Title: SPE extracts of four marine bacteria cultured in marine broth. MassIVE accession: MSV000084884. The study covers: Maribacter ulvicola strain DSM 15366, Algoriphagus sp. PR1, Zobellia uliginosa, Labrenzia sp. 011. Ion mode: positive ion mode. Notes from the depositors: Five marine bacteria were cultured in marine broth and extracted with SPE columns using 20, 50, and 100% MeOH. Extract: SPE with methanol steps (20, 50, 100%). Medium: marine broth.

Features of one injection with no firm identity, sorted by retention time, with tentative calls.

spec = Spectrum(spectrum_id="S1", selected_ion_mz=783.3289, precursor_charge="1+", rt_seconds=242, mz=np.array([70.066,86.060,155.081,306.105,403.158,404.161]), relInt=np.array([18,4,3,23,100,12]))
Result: Likely formula C17H24N4O6 ([2M+Na]+, ion C34H48N8NaO12+). Likely class: Polypeptides. Another ion of the same compound would help confirm this. (p = 0.90).
Peaks: 70.066 C4H8N+

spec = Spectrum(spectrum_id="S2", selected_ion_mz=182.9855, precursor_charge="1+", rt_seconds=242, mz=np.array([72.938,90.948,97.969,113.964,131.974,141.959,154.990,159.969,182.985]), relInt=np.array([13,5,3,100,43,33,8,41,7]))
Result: Likely inorganic or metal-containing ion. (p = 0.80)

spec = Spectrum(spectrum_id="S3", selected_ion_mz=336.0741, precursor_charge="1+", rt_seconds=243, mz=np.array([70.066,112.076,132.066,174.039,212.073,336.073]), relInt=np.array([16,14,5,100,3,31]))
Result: [M+Na]+ of C11H15N5O4S; best candidate, uncertain: CSCC1OC(n2cnc3c(=O)[nH]c(N)nc32)C(O)C1O. Another ion of the same compound would help confirm this. (p = 0.69).
Peaks: 70.066 C4H8N+; 112.076 C6H10NO+; 132.066 C5H10NO3+; 174.039 C5H5N5NaO+; 336.073 C11H15N5NaO4S+ precursor

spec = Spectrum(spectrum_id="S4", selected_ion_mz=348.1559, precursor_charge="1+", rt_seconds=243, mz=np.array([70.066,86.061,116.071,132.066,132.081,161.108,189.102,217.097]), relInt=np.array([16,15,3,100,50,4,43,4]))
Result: Formula candidates: C17H22N3O5+, score 0.86. If right, neutral C17H21N3O5, [M+H]+. Assuming C17H22N3O5+: peaks explained: 217.097 C12H13N2O2+, 189.102 C11H13N2O+, 132.081 C9H10N+, 132.066 C5H10NO3+, 86.061 C4H8NO+, 70.066 C4H8N+.

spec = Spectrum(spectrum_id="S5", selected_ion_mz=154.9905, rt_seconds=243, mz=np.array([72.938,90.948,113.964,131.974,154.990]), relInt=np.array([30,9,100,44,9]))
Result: Likely inorganic or metal-containing ion. (p = 0.80)

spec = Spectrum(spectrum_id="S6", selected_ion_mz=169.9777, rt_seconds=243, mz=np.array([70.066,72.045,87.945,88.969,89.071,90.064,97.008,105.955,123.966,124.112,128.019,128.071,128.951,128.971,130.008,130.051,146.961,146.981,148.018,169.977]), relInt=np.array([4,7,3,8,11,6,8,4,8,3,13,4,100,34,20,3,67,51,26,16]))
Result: Probably not a sample metabolite as such: iron adduct ion, FeC4H6N2O2+. (p = 0.96)

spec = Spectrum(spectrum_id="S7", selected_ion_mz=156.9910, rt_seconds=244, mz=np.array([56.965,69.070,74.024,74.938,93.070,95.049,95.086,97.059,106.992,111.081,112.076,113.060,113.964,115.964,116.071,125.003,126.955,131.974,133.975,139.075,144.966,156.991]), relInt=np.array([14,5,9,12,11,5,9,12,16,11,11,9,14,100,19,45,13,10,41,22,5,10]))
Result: Unknown.

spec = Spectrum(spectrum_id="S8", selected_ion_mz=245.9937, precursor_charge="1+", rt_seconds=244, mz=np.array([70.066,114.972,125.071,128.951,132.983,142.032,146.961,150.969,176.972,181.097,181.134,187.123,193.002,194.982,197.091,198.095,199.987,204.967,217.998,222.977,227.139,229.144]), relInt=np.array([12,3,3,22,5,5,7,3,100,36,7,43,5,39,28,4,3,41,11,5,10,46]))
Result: Losses from the precursor: CO to 217.998.

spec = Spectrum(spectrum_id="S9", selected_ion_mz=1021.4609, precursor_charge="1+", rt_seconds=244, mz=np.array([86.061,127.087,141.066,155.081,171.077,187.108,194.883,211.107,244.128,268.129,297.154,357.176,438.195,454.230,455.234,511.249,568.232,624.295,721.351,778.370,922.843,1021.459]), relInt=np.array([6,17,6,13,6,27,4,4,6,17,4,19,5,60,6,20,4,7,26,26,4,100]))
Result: By mass alone: 141.066 C6H9N2O2+, 127.087 C6H11N2O+, 86.061 C4H8NO+.

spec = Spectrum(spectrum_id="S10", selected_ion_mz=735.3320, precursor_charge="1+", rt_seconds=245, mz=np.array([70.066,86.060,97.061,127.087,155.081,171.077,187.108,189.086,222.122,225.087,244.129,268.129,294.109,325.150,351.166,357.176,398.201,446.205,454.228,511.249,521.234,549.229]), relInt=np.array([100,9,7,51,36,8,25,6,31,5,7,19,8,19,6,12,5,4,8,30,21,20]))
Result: By mass alone: 127.087 C6H11N2O+, 86.060 C4H8NO+, 70.066 C4H8N+.

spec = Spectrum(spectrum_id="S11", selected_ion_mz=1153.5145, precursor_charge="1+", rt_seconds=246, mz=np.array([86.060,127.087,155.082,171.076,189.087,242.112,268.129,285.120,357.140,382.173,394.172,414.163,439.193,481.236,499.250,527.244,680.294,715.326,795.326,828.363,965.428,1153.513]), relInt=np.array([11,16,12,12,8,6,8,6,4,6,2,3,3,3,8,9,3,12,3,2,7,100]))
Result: By mass alone: 171.076 C7H11N2O3+, 127.087 C6H11N2O+, 86.060 C4H8NO+.

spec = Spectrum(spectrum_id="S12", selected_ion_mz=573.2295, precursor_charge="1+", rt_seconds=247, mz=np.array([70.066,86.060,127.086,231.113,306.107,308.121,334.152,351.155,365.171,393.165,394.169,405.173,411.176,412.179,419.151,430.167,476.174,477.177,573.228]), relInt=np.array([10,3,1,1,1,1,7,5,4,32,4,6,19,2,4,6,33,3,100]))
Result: Losses from the precursor: C6H10O5 to 411.176, C6H12O6 to 393.165. By mass alone: 86.060 C4H8NO+, 70.066 C4H8N+. Formula candidates: C25H37N2O13+, score 0.10.

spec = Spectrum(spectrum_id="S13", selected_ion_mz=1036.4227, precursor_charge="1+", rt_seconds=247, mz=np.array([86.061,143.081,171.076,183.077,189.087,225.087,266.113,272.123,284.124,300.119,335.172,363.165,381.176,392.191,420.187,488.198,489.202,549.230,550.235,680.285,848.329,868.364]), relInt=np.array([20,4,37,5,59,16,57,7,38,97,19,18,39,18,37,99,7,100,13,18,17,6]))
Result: By mass alone: 171.076 C7H11N2O3+, 86.061 C4H8NO+.

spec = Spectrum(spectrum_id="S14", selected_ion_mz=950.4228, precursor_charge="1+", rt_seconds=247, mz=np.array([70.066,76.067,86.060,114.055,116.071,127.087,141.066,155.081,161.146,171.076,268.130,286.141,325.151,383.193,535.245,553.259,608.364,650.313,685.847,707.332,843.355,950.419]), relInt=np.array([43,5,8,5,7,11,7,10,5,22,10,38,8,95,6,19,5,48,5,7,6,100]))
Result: By mass alone: 171.076 C7H11N2O3+, 141.066 C6H9N2O2+, 127.087 C6H11N2O+, 116.071 C5H10NO2+, 114.055 C5H8NO2+, 86.060 C4H8NO+, 70.066 C4H8N+.

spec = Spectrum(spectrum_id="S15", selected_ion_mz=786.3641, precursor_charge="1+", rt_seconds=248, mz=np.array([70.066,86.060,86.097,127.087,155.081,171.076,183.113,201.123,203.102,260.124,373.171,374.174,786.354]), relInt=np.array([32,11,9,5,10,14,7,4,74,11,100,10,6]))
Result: By mass alone: 171.076 C7H11N2O3+, 86.097 C5H12N+, 86.060 C4H8NO+, 70.066 C4H8N+.

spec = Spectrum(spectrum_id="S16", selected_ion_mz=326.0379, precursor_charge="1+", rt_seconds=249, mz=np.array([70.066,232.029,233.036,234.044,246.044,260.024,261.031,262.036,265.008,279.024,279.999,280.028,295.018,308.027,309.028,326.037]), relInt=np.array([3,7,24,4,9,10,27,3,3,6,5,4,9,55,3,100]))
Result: [M+H]+ of C11H11N5O3S2, probably Urothion, CSc1c(C(O)CO)sc2nc3nc(N)[nH]c(=O)c3nc12. (p = 0.77).
Possible structures for C11H11N5O3S2 [M+H]+ (probability): Urothion, CSc1c(C(O)CO)sc2nc3nc(N)[nH]c(=O)c3nc12 0.77; not listed 0.23
Peaks: 70.066 C4H8N+; 232.029 C9H6N5OS+; 233.036 C9H7N5OS+•; 234.044 C9H8N5OS+; 246.044 C10H8N5OS+; 260.024 C10H6N5O2S+; 261.031 C10H7N5O2S+•; 279.024 C10H9N5OS2+•; 295.018 C10H9N5O2S2+•; 308.027 C11H10N5O2S2+; 326.037 C11H12N5O3S2+ precursor

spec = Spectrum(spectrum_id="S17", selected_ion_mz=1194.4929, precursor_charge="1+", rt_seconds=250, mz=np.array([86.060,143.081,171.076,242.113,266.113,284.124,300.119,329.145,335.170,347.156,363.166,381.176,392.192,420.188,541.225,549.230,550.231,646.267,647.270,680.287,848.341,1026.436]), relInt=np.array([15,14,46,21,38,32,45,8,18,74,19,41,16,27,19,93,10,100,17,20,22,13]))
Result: By mass alone: 171.076 C7H11N2O3+, 143.081 C6H11N2O2+, 86.060 C4H8NO+.

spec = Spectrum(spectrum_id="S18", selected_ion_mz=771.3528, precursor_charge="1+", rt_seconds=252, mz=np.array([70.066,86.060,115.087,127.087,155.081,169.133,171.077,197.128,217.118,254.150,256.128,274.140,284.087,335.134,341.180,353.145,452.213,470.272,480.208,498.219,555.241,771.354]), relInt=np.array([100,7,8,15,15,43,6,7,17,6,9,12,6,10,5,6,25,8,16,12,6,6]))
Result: By mass alone: 127.087 C6H11N2O+, 115.087 C5H11N2O+, 86.060 C4H8NO+, 70.066 C4H8N+.

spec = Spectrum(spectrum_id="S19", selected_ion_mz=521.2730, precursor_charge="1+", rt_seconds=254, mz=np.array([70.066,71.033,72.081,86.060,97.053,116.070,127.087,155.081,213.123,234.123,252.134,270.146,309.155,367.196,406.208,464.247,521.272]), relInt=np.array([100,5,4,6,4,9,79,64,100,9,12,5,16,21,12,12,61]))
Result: [M+H]+ of C24H36N6O7; probably NCC(=O)N1CCCC1C(=O)N1CCCC1C(=O)NCC(=O)N1CCCC1C(=O)N1CCCC1C(=O)O or a near isomer. (p = 0.75).
Possible structures for C24H36N6O7 [M+H]+ (probability): NCC(=O)N1CCCC1C(=O)N1CCCC1C(=O)NCC(=O)N1CCCC1C(=O)N1CCCC1C(=O)O 0.75; not listed 0.25
Peaks: 70.066 C4H8N+; 72.081 C4H10N+; 86.060 C4H8NO+; 116.070 C5H10NO2+; 127.087 C6H11N2O+; 155.081 C7H11N2O2+; 213.123 C10H17N2O3+; 234.123 C12H16N3O2+; 252.134 C12H18N3O3+; 270.146 C12H20N3O4+; 309.155 C14H21N4O4+; 367.196 C17H27N4O5+; 406.208 C19H28N5O5+; 521.272 C24H37N6O7+ precursor

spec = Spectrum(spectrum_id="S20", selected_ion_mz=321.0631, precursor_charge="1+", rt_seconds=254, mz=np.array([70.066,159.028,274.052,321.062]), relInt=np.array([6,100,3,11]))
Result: [M+Na]+ of C11H14N4O4S; best candidate, uncertain: 5'-Methylthioinosine, CSCC1OC(n2cnc3c(=O)[nH]cnc32)C(O)C1O. (p = 0.69).
Possible structures for C11H14N4O4S [M+Na]+ (probability): 5'-Methylthioinosine, CSCC1OC(n2cnc3c(=O)[nH]cnc32)C(O)C1O 0.69; not listed 0.31
Peaks: 70.066 C4H8N+; 159.028 C5H4N4NaO+; 321.062 C11H14N4NaO4S+ precursor

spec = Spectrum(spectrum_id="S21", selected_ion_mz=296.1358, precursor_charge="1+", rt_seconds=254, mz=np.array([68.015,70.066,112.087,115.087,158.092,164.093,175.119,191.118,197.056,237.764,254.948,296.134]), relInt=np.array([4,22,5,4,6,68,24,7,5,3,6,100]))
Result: [M+H]+ of C12H17N5O4; best candidate, uncertain: N6,N6-Dimethyladenosine, CN(C)c1ncnc2c1ncn2C1OC(CO)C(O)C1O. (p = 0.61).
Peaks: 70.066 C4H8N+; 112.087 C5H10N3+; 115.087 C5H11N2O+; 158.092 C6H12N3O2+; 164.093 C7H10N5+; 175.119 C6H15N4O2+; 191.118 C11H15N2O+; 197.056 C8H9N2O4+; 296.134 C12H18N5O4+ precursor

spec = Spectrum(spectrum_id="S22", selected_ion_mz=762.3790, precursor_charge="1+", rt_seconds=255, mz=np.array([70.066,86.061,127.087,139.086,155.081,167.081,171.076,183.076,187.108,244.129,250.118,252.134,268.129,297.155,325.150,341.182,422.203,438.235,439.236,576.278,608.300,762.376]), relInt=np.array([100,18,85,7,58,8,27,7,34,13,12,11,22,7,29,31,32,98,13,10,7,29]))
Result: By mass alone: 171.076 C7H11N2O3+, 127.087 C6H11N2O+, 86.061 C4H8NO+, 70.066 C4H8N+.
